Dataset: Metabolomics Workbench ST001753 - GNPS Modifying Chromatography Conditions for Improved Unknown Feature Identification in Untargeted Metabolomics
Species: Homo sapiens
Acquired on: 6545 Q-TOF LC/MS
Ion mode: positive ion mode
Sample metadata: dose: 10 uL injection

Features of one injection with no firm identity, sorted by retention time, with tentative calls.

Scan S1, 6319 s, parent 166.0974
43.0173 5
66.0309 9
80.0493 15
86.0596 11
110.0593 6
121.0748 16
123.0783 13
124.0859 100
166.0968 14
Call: Mass differences fit C2H2O to 124.0859. By mass alone: 86.0596 C4H8NO+, 80.0493 C5H6N+, 43.0173 C2H3O+.

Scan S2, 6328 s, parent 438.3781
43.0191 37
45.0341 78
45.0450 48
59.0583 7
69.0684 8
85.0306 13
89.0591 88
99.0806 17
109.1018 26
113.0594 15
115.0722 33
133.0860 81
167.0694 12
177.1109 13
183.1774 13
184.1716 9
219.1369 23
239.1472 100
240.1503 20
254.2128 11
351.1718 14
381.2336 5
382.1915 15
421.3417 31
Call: Best ion formula, uncertain: C23H52NO6+. This spectrum alone may not be enough to confirm it.

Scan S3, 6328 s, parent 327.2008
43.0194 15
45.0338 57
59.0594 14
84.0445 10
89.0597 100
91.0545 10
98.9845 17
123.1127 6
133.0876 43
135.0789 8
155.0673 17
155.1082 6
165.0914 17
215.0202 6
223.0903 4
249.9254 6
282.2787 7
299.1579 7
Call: [M+H]+ of C14H30O8; best candidate, uncertain: heptaethylene glycol, OCCOCCOCCOCCOCCOCCOCCO.
Annotated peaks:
  165.0914 C10H13O2+
  91.0545 C7H7+
  89.0597 C4H9O2+
  45.0338 C2H5O+
Ranked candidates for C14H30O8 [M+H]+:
  0.58 heptaethylene glycol, OCCOCCOCCOCCOCCOCCOCCO
  0.42 none of these

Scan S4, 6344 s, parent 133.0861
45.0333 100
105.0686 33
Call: Best ion formula, uncertain: C6H13O3+.
Annotated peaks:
  45.0333 C2H5O+

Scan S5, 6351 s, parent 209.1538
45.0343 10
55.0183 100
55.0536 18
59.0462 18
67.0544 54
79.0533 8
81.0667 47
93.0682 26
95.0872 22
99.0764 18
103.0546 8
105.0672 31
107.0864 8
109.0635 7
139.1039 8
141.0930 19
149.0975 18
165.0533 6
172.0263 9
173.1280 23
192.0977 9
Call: Composition C13H21O2+; not identified further. Much of the strong signal is not assigned to this ion.

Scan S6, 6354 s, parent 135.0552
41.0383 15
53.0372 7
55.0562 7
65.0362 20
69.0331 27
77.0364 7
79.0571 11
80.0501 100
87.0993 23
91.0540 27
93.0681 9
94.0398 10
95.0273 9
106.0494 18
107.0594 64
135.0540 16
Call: Best ion formula, uncertain: C7H7N2O+. This spectrum alone may not be enough to confirm it.
Annotated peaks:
  135.0540 precursor
  107.0594 C6H7N2+
  80.0501 C5H6N+
  69.0331 C4H5O+
  41.0383 C3H5+

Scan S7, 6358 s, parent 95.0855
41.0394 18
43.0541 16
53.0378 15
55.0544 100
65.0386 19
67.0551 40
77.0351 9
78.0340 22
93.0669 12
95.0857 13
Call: Best ion formula, uncertain: C7H11+. This scan alone may not settle the call.
Annotated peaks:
  95.0857 precursor
  65.0386 C5H5+
  55.0544 C4H7+
  53.0378 C4H5+
  43.0541 C3H7+
  41.0394 C3H5+

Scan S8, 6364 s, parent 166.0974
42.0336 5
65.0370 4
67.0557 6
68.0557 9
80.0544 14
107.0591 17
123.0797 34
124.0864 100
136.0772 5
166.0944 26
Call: Likely formula C8H11N3O ([M+H]+, ion C8H12N3O+).
Annotated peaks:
  124.0864 C6H10N3+
  42.0336 C2H4N+

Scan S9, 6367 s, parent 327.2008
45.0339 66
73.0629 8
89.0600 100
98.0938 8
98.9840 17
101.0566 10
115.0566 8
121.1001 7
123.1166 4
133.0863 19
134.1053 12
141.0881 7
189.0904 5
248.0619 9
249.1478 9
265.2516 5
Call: [M+H]+ of C14H30O8; best candidate, uncertain: heptaethylene glycol, OCCOCCOCCOCCOCCOCCOCCO. This scan alone may not settle the call.
Annotated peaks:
  133.0863 C6H13O3+
  123.1166 C9H15+
  121.1001 C9H13+
  89.0600 C4H9O2+
  45.0339 C2H5O+
Ranked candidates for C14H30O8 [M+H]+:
  0.54 heptaethylene glycol, OCCOCCOCCOCCOCCOCCOCCO
  0.46 none of these

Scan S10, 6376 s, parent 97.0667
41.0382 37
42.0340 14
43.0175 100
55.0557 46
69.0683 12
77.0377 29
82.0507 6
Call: Mass differences fit C2H2O to 55.0557.

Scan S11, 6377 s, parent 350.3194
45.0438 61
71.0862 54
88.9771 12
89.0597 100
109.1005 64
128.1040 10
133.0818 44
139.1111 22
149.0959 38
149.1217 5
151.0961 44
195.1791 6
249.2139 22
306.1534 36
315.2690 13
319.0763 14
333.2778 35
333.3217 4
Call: By mass alone: 149.0959 C10H13O+, 109.1005 C8H13+, 89.0597 C4H9O2+.

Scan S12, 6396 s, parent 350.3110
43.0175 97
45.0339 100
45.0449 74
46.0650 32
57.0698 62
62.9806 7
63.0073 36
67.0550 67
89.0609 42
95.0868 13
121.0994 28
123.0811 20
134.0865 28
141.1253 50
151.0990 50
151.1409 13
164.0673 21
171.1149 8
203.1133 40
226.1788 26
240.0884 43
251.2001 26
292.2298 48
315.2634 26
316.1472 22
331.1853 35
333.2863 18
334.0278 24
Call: By mass alone: 57.0698 C4H9+, 46.0650 C2H8N+, 45.0339 C2H5O+, 43.0175 C2H3O+.

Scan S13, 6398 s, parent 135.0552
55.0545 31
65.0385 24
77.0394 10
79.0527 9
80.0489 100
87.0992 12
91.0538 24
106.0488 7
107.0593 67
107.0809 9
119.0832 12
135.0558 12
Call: Best ion formula, uncertain: C7H7N2O+. This spectrum alone may not be enough to confirm it.
Annotated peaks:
  135.0558 precursor
  107.0593 C6H7N2+
  80.0489 C5H6N+
  77.0394 C6H5+
  65.0385 C5H5+

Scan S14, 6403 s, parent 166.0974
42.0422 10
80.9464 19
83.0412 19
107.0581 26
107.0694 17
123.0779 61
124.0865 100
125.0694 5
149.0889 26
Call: Best ion formula, uncertain: C8H12N3O+.
Annotated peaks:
  124.0865 C6H10N3+
  123.0779 C6H9N3+•

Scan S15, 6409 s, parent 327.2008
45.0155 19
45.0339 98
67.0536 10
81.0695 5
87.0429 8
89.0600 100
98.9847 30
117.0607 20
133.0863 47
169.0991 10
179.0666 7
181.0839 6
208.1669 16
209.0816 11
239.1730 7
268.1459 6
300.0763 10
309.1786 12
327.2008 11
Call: Best ion formula, uncertain: C14H31O8+. This ion alone may not settle the call.
Annotated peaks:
  327.2008 precursor
  133.0863 C6H13O3+
  89.0600 C4H9O2+
  81.0695 C6H9+
  67.0536 C5H7+
  45.0339 C2H5O+

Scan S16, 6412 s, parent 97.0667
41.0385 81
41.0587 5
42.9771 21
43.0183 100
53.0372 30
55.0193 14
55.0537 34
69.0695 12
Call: Mass differences fit C3H6 to 55.0193. By mass alone: 43.0183 C2H3O+, 41.0385 C3H5+.

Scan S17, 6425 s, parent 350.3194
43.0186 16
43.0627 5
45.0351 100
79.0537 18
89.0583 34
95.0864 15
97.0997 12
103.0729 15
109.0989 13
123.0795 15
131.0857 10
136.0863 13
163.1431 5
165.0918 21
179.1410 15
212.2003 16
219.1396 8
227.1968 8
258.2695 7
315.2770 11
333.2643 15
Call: By mass alone: 136.0863 C7H10N3+, 131.0857 C10H11+, 79.0537 C6H7+.

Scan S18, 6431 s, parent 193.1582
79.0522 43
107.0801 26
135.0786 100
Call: Best ion formula, uncertain: C13H21O+. Much of the strong signal is not assigned to this ion.

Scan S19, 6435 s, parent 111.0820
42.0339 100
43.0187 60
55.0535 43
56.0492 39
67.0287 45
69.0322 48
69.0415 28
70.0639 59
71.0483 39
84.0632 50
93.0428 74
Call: Mass differences fit C5H8 to 43.0187.
